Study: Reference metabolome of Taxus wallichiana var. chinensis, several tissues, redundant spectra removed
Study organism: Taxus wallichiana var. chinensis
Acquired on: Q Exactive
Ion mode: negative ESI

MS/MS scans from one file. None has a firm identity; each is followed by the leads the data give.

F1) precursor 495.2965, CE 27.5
495.2974	999	C27H43O8- (precursor)
175.0976	553	C8H15O4-
83.0503	306	C5H7O-
73.0295	132	C3H5O2-
85.0295	124	C4H5O2-
139.0766	92	C8H11O2-
319.1912	91	C19H27O4-
113.0608	85	C6H9O2-
139.0403	69	C7H7O3-
59.0139	60	C2H3O2-
71.0137	57	C3H3O2-
87.0451	57	C4H7O2-
332.0182	54
301.1803	51	C19H25O3-
143.0716	48	C7H11O3-
125.0609	46	C7H9O2-
101.0608	43	C5H9O2-
101.0243	34	C4H5O3-
155.1075	33	C9H15O2-
315.0154	33
95.0500	32	C6H7O-
421.1739	30
131.0714	28	C6H11O3-
113.0246	27	C5H5O3-
283.1708	26
361.2034	24	C21H29O5-
99.0452	23	C5H7O2-
89.0246	16
Assignment: Likely 20,26-dihydroxyecdysone, CC(O)(CO)CCC(O)C(C)(O)C1CCC2(O)C3=CC(=O)C4CC(O)C(O)CC4(C)C3CCC12C or a close isomer (C27H44O8, [M-H]-).
Ranked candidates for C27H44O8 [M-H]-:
0.10 20,26-dihydroxyecdysone, CC(O)(CO)CCC(O)C(C)(O)C1CCC2(O)C3=CC(=O)C4CC(O)C(O)CC4(C)C3CCC12C
0.04 CC(C)(O)C(O)CC(O)C(C)(O)C1CCC2(O)C3=CC(=O)C4CC(O)C(O)CC4(C)C3CCC12C
0.86 none of these

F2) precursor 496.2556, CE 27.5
61.9883	999
145.0294	213	C9H5O2-
433.2596	176
Assignment: Best ion formula, uncertain: C25H38NO9-.

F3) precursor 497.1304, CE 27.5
191.0563	999	C7H11O6-
85.0295	31
Assignment: Likely formula C22H26O13 ([M-H]-, ion C22H25O13-).

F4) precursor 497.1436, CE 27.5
167.0713	999	C9H11O3-
461.1671	308	C20H29O12-
497.1398	30	C20H30ClO12- (precursor)
191.0562	23
293.0874	21
Assignment: Best ion formula, uncertain: C20H30ClO12-.

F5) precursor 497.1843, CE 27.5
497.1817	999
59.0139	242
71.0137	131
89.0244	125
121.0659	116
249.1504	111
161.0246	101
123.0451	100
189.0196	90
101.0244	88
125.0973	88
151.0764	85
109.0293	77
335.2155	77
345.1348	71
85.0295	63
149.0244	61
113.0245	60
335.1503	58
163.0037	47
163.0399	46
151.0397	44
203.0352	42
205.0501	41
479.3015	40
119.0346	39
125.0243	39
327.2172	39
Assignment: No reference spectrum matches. Tentative formulas, best first: C24H33O9S- 0.45. Low-mass fragments fit 151.0397 C8H7O3-, 125.0973 C8H13O-, 125.0243 C6H5O3-, 123.0451 C7H7O2-, 121.0659 C8H9O-, 113.0245 C5H5O3-, 109.0293 C6H5O2-, 101.0244 C4H5O3-, 89.0244 C3H5O3-, 85.0295 C4H5O2-, 71.0137 C3H3O2-, 59.0139 C2H3O2-. Often a marker: 113.0245 (hexuronic acid or hexose fragment), 89.0244 (lactate); isomers are possible.

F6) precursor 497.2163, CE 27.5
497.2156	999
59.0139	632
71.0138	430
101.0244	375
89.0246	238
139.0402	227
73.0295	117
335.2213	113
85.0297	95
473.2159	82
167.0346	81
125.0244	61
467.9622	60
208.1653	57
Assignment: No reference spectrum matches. No formula scored well. Low-mass fragments fit 139.0402 C7H7O3-, 125.0244 C6H5O3-, 101.0244 C4H5O3-, 89.0246 C3H5O3-, 85.0297 C4H5O2-, 73.0295 C3H5O2-, 71.0138 C3H3O2-, 59.0139 C2H3O2-. Often a marker: 89.0246 (lactate); isomers are possible.

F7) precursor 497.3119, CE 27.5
303.2329	999	C20H31O2-
59.0140	53	C2H3O2-
303.2677	32
Assignment: Best ion formula, uncertain: C27H45O8-.

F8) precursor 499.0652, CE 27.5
135.0301	999	C4H7O5-
327.0513	968	C17H11O7-
165.0195	490	C8H5O4-
177.0193	469	C9H5O4-
161.0246	258	C9H5O3-
345.0612	206	C17H13O8-
163.0040	177
75.0087	163	C2H3O3-
218.0217	119	C11H6O5-•
205.0144	104
309.0393	98	C11H14ClO8-
153.0557	61	C8H9O3-
137.0242	56	C7H5O3-
327.0152	46
89.0245	39
190.0279	37
463.0842	37
176.0113	34
494.4934	31
241.0867	30
461.1669	30
Assignment: Best ion formula, uncertain: C21H20ClO12-.

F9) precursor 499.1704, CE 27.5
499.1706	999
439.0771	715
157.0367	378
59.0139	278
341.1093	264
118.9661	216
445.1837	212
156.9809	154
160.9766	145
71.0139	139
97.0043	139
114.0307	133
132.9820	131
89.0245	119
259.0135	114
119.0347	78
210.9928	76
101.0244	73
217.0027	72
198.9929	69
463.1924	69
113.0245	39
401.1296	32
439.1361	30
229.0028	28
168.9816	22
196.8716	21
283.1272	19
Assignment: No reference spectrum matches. No formula scored well. Low-mass fragments fit 113.0245 C5H5O3-, 101.0244 C4H5O3-, 89.0245 C3H5O3-, 71.0139 C3H3O2-, 59.0139 C2H3O2-. Often a marker: 89.0245 (lactate); isomers are possible.

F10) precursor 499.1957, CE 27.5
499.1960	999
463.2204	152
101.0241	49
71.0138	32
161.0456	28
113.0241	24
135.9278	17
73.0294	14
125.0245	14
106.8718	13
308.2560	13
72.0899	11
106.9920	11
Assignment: Likely formula C21H36O11 ([M+Cl]-, ion C21H36ClO11-).

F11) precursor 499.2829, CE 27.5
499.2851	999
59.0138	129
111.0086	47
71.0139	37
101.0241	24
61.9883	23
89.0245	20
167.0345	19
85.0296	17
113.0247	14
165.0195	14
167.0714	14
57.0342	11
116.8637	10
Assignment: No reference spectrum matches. Tentative formulas, best first: C28H39N2O6- 0.12. Low-mass fragments fit 113.0247 C5H5O3-, 111.0086 C5H3O3-, 101.0241 C4H5O3-, 89.0245 C3H5O3-, 85.0296 C4H5O2-, 71.0139 C3H3O2-, 59.0138 C2H3O2-, 57.0342 C3H5O-. Often a marker: 89.0245 (lactate); isomers are possible.

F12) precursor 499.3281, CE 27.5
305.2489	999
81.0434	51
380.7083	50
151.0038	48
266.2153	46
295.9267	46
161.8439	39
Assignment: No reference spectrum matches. Tentative formulas, best first: C27H47O8- 0.51.

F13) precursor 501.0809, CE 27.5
223.0612	999	C11H11O5-
303.0514	598	C15H11O7-
125.0244	567	C6H5O3-
164.0479	441	C9H8O3-•
285.0406	320	C15H9O6-
465.1035	302	C21H21O12-
208.0379	278	C10H8O5-•
179.0715	275	C10H11O3-
163.0400	208	C9H7O3-
275.0557	197	C14H11O6-
145.0297	165	C9H5O2-
385.1143	163	C17H21O10-
178.9985	160
153.0193	151	C7H5O4-
149.0242	145	C8H5O3-
71.0137	141	C3H3O2-
181.0147	140	C8H5O5-
177.0195	131	C9H5O4-
119.0504	106	C8H7O-
151.0037	103
115.0034	80	C4H3O4-
171.0117	57
175.0395	55	C10H7O3-
241.0506	55	C14H9O4-
339.1097	55	C16H19O8-
167.0711	35
217.0506	34
303.0194	26
Assignment: Tentatively Taxifolin 7-glucoside, O=C1c2c(O)cc(OC3OC(CO)C(O)C(O)C3O)cc2OC(c2ccc(O)c(O)c2)C1O or a related isomer (C21H22O12, [M+Cl]-).
Ranked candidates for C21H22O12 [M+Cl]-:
0.50 Taxifolin 7-glucoside, O=C1c2c(O)cc(OC3OC(CO)C(O)C(O)C3O)cc2OC(c2ccc(O)c(O)c2)C1O
0.05 Helicioside B, O=C1c2c(OC3OC(CO)C(O)C(O)C3O)cc(O)cc2OC(c2ccc(O)c(O)c2)C1O
0.05 O=C1c2c(O)cc(O)cc2OC(c2ccc(O)c(OC3OC(CO)C(O)C(O)C3O)c2)C1O
0.40 none of these

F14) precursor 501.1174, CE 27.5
179.0350	999	C9H7O4-
303.0873	837	C16H15O6-
465.1400	824	C22H25O11-
123.0452	571	C7H7O2-
151.0399	237	C8H7O3-
109.0297	211	C6H5O2-
59.0138	206	C2H3O2-
139.0400	191	C7H7O3-
164.0120	146
163.0399	141	C9H7O3-
441.2123	106
193.0500	100	C10H9O4-
178.0276	79
165.0557	78	C9H9O3-
150.0323	39
181.0510	29
381.1916	24
113.0240	23
195.0663	23
71.0141	22
261.0751	22
147.0684	21
307.1609	21
222.8128	20
Assignment: Best ion formula, uncertain: C22H26ClO11-.

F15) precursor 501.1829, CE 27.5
191.0563	999	C7H11O6-
85.0295	28
Assignment: Best ion formula, uncertain: C19H33O15-.

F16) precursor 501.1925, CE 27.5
322.1211	999	C20H18O4-•
501.1925	533	C30H29O7- (precursor)
323.1292	465	C20H19O4-
279.1027	350	C18H15O3-
307.0985	293	C19H15O4-
280.1092	128
308.1049	65
321.1147	25
264.0773	24
265.8324	21
261.2430	20
Assignment: Best ion formula, uncertain: C30H29O7-.
Ranked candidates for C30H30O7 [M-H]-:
0.37 brevitaxin, COc1cc(C2Oc3c(C(C)C)cc4c(=O)cc5c(cc4c3OC2CO)C=CC(=O)C5(C)C)ccc1O
0.63 none of these

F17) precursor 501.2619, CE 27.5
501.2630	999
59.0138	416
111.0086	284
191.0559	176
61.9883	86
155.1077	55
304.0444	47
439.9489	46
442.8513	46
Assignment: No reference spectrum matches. Tentative formulas, best first: C27H37N2O7- 0.08. Low-mass fragments fit 155.1077 C9H15O2-, 111.0086 C5H3O3-, 59.0138 C2H3O2-.

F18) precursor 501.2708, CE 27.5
265.1808	999	C16H25O3-
59.0138	348	C2H3O2-
167.1079	271	C10H15O2-
253.0933	181	C9H17O8-
101.0242	134	C4H5O3-
89.0245	126	C3H5O3-
71.0138	95	C3H3O2-
247.1699	94	C16H23O2-
252.0796	90
61.9882	87
195.1031	39
113.0244	38
265.1525	35
73.0293	30
153.0556	30
339.2537	23
111.0084	22
339.1250	21
295.1329	20
Assignment: Best ion formula, uncertain: C25H41O10-.

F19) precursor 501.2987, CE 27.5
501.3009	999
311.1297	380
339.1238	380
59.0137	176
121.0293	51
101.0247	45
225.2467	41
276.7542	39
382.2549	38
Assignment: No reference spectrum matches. No formula scored well. Low-mass fragments fit 121.0293 C7H5O2-, 101.0247 C4H5O3-, 59.0137 C2H3O2-.
